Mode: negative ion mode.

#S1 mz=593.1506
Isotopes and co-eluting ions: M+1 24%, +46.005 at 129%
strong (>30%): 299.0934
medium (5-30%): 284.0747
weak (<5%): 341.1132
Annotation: Ion C27H29O15-, likely [M+HCOO]- of C26H28O13; structure open. Eluted at 46.7 min. Energy setting: 35.
Candidates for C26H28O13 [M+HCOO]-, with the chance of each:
  COc1ccc2c(c1OC)OC1c3ccc(OC4OC(COC(=O)CC(=O)O)C(O)C(O)C4O)cc3OCC21: 0.20
  none of these: 0.80
Fragment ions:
  m/z 299.0934 C17H15O5-

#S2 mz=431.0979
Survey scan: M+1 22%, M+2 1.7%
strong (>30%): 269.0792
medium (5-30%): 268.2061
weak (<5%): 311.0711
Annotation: Best ion formula, uncertain: C21H19O10-. This scan alone may not settle the call. Much of the strong signal is not assigned to this ion. Eluted at 47.2 min. Energy setting: 35.

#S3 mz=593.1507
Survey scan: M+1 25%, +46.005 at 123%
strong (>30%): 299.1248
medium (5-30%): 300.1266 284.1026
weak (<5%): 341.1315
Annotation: Best ion formula, uncertain: C27H29O15-. This ion alone may not settle the call. Much of the strong signal is not assigned to this ion. Eluted at 46.7 min. Energy setting: 35.

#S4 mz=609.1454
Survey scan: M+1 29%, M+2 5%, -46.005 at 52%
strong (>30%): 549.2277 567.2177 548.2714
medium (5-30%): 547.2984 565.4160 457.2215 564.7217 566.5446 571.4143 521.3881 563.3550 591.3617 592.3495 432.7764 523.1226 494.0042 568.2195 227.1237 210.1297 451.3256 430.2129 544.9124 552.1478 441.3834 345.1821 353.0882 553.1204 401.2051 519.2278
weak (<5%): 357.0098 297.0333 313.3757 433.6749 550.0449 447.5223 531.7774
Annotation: The ion is C27H29O16-. Much of the strong signal is not assigned to this ion. Eluted at 47.2 min. Energy setting: 35.

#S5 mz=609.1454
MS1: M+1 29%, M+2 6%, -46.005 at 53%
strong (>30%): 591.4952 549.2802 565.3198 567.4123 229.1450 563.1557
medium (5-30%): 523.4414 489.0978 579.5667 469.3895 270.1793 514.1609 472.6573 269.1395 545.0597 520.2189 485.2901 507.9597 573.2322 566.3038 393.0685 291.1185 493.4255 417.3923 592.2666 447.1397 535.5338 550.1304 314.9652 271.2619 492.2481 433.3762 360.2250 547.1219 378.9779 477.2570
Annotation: Best ion formula, uncertain: C27H29O16-. Much of the strong signal is not assigned to this ion. Eluted at 47.3 min. Energy setting: 35.

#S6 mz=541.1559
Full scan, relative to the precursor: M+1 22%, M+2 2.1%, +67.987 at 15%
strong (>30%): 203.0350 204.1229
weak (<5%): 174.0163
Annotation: Best ion formula, uncertain: C24H29O14-. Eluted at 47.0 min. Energy setting: 35.
Fragment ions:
  m/z 203.0350 C11H7O4-

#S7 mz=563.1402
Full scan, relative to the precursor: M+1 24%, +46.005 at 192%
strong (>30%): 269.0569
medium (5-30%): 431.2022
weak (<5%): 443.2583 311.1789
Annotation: Best ion formula, uncertain: C26H27O14-. This scan alone may not settle the call. Much of the strong signal is not assigned to this ion. Eluted at 47.2 min. Energy setting: 35.

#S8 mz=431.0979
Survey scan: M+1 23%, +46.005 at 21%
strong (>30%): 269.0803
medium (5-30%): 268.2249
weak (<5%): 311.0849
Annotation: Best ion formula, uncertain: C21H19O10-. This scan alone may not settle the call. Eluted at 47.2 min. Energy setting: 35.

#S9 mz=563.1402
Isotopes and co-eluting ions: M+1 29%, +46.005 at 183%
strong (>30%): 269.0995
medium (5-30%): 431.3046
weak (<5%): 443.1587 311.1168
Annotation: Best ion formula, uncertain: C26H27O14-. This scan alone may not settle the call. Eluted at 47.1 min. Energy setting: 35.

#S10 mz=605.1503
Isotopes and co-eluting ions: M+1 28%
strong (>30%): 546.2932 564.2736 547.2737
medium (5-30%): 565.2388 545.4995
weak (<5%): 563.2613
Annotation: Best ion formula, uncertain: C28H29O15-. This scan alone may not settle the call. Much of the strong signal is not assigned to this ion. Eluted at 47.1 min. Energy setting: 35.

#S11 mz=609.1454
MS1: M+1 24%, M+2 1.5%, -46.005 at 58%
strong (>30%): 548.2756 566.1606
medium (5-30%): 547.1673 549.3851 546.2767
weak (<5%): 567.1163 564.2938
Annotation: Best ion formula, uncertain: C27H29O16-. Much of the strong signal is not assigned to this ion. Eluted at 46.9 min. Energy setting: 35.

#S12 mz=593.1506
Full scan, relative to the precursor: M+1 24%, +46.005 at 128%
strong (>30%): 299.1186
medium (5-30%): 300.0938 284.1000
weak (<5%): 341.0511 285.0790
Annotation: Best ion formula, uncertain: C27H29O15-. This ion alone may not settle the call. Much of the strong signal is not assigned to this ion. Eluted at 46.7 min. Energy setting: 35.

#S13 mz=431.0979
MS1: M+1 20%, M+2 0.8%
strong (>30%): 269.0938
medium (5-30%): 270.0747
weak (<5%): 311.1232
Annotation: Best ion formula, uncertain: C21H19O10-. This scan alone may not settle the call. Much of the strong signal is not assigned to this ion. Eluted at 47.3 min. Energy setting: 35.

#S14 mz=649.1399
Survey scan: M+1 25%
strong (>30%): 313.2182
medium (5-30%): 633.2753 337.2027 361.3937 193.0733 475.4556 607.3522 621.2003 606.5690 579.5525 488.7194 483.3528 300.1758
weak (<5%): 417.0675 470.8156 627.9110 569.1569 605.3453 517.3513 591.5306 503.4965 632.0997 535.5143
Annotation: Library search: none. Formula candidates: C29H29O17-, score 0.39. Eluted at 47.3 min. Energy setting: 35.

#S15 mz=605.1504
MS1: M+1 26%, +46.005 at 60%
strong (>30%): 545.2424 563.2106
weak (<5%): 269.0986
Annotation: Best ion formula, uncertain: C28H29O15-. This scan alone may not settle the call. Much of the strong signal is not assigned to this ion. Eluted at 47.4 min. Energy setting: 35.

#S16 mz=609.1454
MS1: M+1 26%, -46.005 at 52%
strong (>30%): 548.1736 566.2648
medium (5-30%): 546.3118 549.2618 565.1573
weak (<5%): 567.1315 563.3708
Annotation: Best ion formula, uncertain: C27H29O16-. This scan alone may not settle the call. Much of the strong signal is not assigned to this ion. Eluted at 46.9 min. Energy setting: 35.

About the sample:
Listed for the study as a whole: Petroselinum crispum, blank sample
Acquired on: LTQ-FT (Thermo Fisher Scientific)
Sample metadata: treatment: cultivation shelf grown, 15N labeled; organism: Petroselinum crispum; cultivar: Paramount; tissue: root
Title: LC-MS analysis of parsley
